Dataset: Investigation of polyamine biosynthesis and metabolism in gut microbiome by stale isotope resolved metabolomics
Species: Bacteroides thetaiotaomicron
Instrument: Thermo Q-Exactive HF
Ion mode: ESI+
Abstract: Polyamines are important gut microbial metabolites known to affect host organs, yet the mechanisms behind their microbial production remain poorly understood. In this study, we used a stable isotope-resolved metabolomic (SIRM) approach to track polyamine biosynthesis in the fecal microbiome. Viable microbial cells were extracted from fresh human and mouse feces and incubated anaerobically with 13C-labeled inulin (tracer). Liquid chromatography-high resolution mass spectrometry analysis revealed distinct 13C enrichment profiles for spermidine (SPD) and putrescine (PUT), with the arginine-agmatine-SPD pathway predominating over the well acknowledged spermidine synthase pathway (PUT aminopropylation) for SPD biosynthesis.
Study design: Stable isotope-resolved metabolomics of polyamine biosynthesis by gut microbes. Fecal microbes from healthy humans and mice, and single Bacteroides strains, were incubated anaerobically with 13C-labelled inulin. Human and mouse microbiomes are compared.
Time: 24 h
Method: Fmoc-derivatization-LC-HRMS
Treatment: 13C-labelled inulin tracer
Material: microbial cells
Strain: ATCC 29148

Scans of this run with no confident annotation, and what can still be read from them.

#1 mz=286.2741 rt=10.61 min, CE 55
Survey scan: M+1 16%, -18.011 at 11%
55.0550/450(C4H7+) 56.0503/753(C3H6N+)
56.9656/182 57.0707/978(C4H9+)
60.0452/455(C2H6NO+) 67.0550/226(C5H7+)
69.0706/490(C5H9+) 70.0658/210(C4H8N+)
71.0863/399(C5H11+) 81.0705/429(C6H9+)
83.0497/157(C5H7O+) 83.0862/199(C6H11+)
85.1017/241(C6H13+) 86.0607/350(C4H8NO+)
95.0861/562(C7H11+) 97.1015/194(C7H13+)
105.0704/148(C8H9+) 109.1016/145(C8H13+)
178.0779/999 179.0858/996
189.0550/300 197.8698/149
200.9106/152 226.2531/124(C15H32N+ (loss of C2H4O2))
240.2690/577(C16H34N+ (loss of CH2O2)) 250.2536/145(C17H32N+ (loss of 2 H2O))
256.2635/901(C16H34NO+ (loss of CH2O)) 268.2633/251
-> The ion is C17H36NO2+. (p = 1.00)

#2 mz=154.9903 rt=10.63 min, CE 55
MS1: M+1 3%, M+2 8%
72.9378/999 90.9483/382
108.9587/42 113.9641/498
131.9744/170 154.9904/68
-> Reads as inorganic or metal-containing ion. (p = 0.80)

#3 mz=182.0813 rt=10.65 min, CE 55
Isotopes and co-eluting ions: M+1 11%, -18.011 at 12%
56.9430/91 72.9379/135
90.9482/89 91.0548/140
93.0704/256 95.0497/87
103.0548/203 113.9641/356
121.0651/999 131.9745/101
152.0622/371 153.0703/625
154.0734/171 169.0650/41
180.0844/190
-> The ion is C9H12NO3+.

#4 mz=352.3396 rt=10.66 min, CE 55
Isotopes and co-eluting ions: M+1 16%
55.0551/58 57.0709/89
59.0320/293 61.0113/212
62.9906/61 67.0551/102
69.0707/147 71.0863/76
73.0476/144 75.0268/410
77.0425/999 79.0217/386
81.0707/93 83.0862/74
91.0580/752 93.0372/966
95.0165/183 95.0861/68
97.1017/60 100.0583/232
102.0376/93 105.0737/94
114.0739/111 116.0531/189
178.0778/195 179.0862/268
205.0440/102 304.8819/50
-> Fragments with one fitting formula: 97.1017 C7H13+, 95.0861 C7H11+, 83.0862 C6H11+, 81.0707 C6H9+.

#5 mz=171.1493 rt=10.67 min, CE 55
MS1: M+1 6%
55.0551/268(C4H7+) 56.9657/80
57.0343/67(C3H5O+) 69.0707/97(C5H9+)
72.0452/999(C3H6NO+ (loss of C6H13N)) 80.9320/153
83.0862/313(C6H11+ (loss of C3H8N2O)) 84.9604/238
88.9531/61 89.0716/467(C3H9N2O+ (loss of C6H10))
92.0501/180(C6H6N+ (loss of C3H13NO)) 93.0579/372(C6H7N+•)
94.0613/61 102.9707/63
107.9510/82 120.0326/71
121.9581/159 127.0395/56
130.9585/89 130.9668/69
138.0433/57 141.0698/61
143.0856/45 144.0809/107
148.9689/146 148.9771/139
156.0934/162 171.1495/118(C9H19N2O+ precursor)
-> Ion C9H19N2O+, likely [M+H]+ of C9H18N2O; structure open. (p = 0.83).
Possible structures for C9H18N2O [M+H]+ (probability): 3-Cyclohexyl-1,1-dimethylurea, CN(C)C(=O)NC1CCCCC1 (22%); not listed (78%)

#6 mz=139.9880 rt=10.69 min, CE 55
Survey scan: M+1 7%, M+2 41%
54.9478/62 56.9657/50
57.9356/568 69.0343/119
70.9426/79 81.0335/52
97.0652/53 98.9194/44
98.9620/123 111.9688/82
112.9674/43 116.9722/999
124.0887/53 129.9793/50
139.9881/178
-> Reads as inorganic or metal-containing ion. (p = 0.80)

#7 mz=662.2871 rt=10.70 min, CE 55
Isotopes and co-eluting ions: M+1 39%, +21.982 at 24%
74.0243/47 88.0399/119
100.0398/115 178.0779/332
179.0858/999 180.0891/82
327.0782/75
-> Fragments with one fitting formula: 100.0398 C4H6NO2+, 88.0399 C3H6NO2+.

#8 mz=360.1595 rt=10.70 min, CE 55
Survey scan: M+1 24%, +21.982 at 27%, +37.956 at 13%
57.0707/69(C4H9+) 59.0857/42(C4H11+)
65.9767/46 69.0491/48
70.0659/67(C4H8N+) 81.0705/52(C6H9+)
88.0763/66(C4H10NO+) 121.0651/198(C8H9O+)
123.1173/43(C9H15+) 129.0185/128
130.0654/62(C9H8N+) 165.0701/176(C13H9+)
178.0779/619(C14H10+•) 179.0858/999(C14H11+)
180.0889/96 181.0651/52(C13H9O+)
196.8113/46 218.0728/43
222.0433/47 290.1086/55
302.1081/105 304.8754/86
313.1015/99 314.1081/66
315.1167/412 342.1040/88
343.1113/401 344.1202/54
-> Ion formula probably C23H22NO3+. (p = 0.51)

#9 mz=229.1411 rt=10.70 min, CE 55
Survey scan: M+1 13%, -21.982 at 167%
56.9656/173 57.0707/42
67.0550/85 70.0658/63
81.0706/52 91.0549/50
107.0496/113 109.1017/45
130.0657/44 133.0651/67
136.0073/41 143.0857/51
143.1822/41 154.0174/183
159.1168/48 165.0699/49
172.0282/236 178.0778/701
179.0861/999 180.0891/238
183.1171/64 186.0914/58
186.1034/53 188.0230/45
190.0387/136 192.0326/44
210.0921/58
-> Ion formula probably C10H22NaO4+. The call may need more than this one scan. Some main peaks are unassigned, so the spectrum may be mixed.

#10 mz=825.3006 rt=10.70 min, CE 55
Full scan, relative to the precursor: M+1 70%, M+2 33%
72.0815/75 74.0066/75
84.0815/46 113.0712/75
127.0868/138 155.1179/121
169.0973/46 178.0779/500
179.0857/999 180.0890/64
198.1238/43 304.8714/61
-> Fragments with one fitting formula: 127.0868 C6H11N2O+, 113.0712 C5H9N2O+, 72.0815 C4H10N+.

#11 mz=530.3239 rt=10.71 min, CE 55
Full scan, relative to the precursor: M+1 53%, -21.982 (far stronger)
50.0531/76 65.9705/84
68.0862/93 119.0860/130(C9H11+)
165.0703/103(C13H9+) 178.0779/731(C14H10+•)
179.0861/999(C14H11+) 180.0887/191
211.9406/115 267.2096/93
277.9834/87 299.8374/93
-> Ion formula probably C32H45NNaO4+. Another ion of the same compound would help confirm this. (p = 0.72)

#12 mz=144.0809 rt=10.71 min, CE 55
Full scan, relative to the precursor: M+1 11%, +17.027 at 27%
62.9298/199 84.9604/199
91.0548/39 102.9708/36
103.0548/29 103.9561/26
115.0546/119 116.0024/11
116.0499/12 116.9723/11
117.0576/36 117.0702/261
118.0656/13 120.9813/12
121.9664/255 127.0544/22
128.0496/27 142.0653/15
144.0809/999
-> The ion is C10H10N+.

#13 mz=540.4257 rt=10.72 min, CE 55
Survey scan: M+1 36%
57.0706/171(C4H9+) 67.0550/53(C5H7+)
71.0862/73(C5H11+) 81.0705/472(C6H9+)
84.0814/323(C5H10N+) 95.0861/142(C7H11+)
102.0918/881(C5H12NO+) 123.1171/265(C9H15+)
128.1069/44(C7H14NO+) 146.0829/42
178.0778/333(C14H10+•) 179.0859/515(C14H11+)
180.0888/85 205.8386/125
283.2632/999 284.2673/86
304.8667/77 304.8841/42
340.3210/110
-> Ion C31H58NO6+, likely [M+H]+ of C31H57NO6; structure open. (p = 0.79).
Possible structures for C31H57NO6 [M+H]+ (probability): CCCCCCCCCCCCCCCC(=O)OCCN1C(C)(C)CC(OC(=O)CCC(=O)O)CC1(C)C (in silico) (18%); not listed (82%)

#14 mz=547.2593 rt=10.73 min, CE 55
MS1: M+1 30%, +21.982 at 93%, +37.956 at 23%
72.0815/56(C4H10N+) 86.0970/54(C5H12N+)
119.0859/40(C9H11+) 126.0549/50(C6H8NO2+)
138.0549/111(C7H8NO2+) 165.0699/66(C13H9+)
178.0778/565(C14H10+•) 179.0858/999(C14H11+)
180.0891/141 183.0807/61(C13H11O+)
202.0993/56 202.1085/267(C9H16NO4+)
211.0752/68(C14H11O2+) 304.8792/152
-> Ion C35H35N2O4+, likely [M+H]+ of C35H34N2O4; structure open. (p = 0.81).
Possible structures for C35H34N2O4 [M+H]+ (probability): O=C(NCCCCCNC(=O)OCC1c2ccccc2-c2ccccc21)OCC1c2ccccc2-c2ccccc21 (in silico) (22%); not listed (78%)

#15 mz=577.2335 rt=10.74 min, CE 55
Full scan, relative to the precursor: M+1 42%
70.0659/231(C4H8N+) 178.0779/477(C14H10+•)
179.0857/999(C14H11+) 180.0890/88
-> Tentatively 2,5-bis(9H-fluoren-9-ylmethoxycarbonylamino)pentanoic acid, O=C(NCCCC(NC(=O)OCC1c2ccccc2-c2ccccc21)C(=O)O)OCC1c2ccccc2-c2ccccc21 (C35H32N2O6, [M+H]+). (p = 0.68).
Possible structures for C35H32N2O6 [M+H]+ (probability): 2,5-bis(9H-fluoren-9-ylmethoxycarbonylamino)pentanoic acid, O=C(NCCCC(NC(=O)OCC1c2ccccc2-c2ccccc21)C(=O)O)OCC1c2ccccc2-c2ccccc21 (68%); NCCCC(C(=O)O)N(C(=O)OCC1c2ccccc2-c2ccccc21)C(=O)OCC1c2ccccc2-c2ccccc21 (3%); not listed (29%)

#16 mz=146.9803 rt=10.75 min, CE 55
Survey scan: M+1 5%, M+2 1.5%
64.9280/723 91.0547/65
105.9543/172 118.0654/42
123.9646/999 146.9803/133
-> Reads as inorganic or metal-containing ion. (p = 0.80)

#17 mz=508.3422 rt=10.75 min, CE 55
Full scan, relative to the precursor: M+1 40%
178.0778/538(C14H10+•) 179.0857/999(C14H11+)
180.0892/79 256.2634/49
-> Ion formula probably C32H46NO4+. Class: Fluorenes. (p = 0.74)

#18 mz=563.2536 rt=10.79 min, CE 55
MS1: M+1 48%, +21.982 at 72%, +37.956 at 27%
84.0814/87(C5H10N+) 177.0702/62(C14H9+)
178.0779/476(C14H10+•) 179.0858/999(C14H11+)
180.0891/69
-> Ion formula probably C35H35N2O5+. (p = 0.77)

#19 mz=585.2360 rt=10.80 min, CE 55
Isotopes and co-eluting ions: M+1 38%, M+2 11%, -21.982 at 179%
51.0518/50 51.9353/50
55.0551/60(C4H7+) 65.8813/67
69.0707/82(C5H9+) 93.0706/69(C7H9+)
102.0918/125(C5H12NO+) 124.0704/55
160.0695/57 178.0779/537(C14H10+•)
179.0860/999(C14H11+) 180.0891/92
182.9451/59 279.1059/69
281.2441/62 283.2635/76
304.8691/200 400.1988/56
477.3990/58 482.4936/81
509.4797/63
-> Ion formula probably C35H34N2NaO5+. Class: Fluorenes. Another ion of the same compound would help confirm this. (p = 0.76)
